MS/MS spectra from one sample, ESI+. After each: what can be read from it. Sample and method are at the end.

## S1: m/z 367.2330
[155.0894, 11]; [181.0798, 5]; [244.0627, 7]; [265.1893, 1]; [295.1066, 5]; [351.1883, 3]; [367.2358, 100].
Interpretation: Ion formula probably C23H31N2O2+. This scan alone may not settle the call. Elutes at 1.7 min.

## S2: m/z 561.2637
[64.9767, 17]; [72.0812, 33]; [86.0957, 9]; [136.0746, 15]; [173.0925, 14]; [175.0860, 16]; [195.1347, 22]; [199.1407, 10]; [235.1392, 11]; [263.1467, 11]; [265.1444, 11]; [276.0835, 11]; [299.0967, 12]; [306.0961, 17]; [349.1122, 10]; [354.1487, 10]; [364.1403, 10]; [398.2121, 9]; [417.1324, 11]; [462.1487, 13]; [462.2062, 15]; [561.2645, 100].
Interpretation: Low-mass fragments fit 86.0957 C5H12N+, 72.0812 C4H10N+. Possible markers: 86.0957 (leucine or isoleucine immonium). Elutes at 1.8 min.

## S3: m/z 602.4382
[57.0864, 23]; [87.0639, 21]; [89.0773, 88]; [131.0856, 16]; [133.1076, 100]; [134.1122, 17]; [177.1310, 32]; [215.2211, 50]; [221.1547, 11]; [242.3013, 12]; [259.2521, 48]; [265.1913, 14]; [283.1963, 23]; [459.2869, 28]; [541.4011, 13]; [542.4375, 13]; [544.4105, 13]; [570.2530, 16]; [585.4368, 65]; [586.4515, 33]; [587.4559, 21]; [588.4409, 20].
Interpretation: Ion formula probably C29H64NO11+. This scan alone may not settle the call. Elutes at 2.2 min.

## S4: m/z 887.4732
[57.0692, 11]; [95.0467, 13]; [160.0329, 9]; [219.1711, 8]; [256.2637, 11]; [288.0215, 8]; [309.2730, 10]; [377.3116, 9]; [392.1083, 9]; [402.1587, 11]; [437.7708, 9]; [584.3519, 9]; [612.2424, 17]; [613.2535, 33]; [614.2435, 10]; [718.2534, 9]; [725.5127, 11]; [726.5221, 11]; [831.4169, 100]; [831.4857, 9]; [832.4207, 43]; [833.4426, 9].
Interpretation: Neutral losses: C4H8 to 831.4169. Low-mass fragments fit 57.0692 C4H9+. Elutes at 3.1 min.

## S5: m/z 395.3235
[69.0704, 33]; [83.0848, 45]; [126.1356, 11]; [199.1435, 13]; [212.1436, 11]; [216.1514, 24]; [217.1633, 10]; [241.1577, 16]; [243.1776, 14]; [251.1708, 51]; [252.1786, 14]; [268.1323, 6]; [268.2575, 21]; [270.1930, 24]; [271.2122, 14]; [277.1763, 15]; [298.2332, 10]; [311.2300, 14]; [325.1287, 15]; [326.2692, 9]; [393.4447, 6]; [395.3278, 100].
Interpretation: Low-mass fragments fit 83.0848 C6H11+, 69.0704 C5H9+. Elutes at 3.4 min.

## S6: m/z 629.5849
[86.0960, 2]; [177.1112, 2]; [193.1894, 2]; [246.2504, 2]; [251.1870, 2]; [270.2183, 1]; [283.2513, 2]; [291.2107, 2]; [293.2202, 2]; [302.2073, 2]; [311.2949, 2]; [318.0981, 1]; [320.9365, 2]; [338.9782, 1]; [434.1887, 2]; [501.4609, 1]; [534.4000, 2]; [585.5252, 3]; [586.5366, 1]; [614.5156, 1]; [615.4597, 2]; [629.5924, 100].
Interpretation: Low-mass fragments fit 86.0960 C5H12N+. Possible markers: 86.0960 (leucine or isoleucine immonium). Elutes at 3.7 min.

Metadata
Sample origin: Antarctic bacteria
Mass spectrometer: Agilent QTOF
Preparation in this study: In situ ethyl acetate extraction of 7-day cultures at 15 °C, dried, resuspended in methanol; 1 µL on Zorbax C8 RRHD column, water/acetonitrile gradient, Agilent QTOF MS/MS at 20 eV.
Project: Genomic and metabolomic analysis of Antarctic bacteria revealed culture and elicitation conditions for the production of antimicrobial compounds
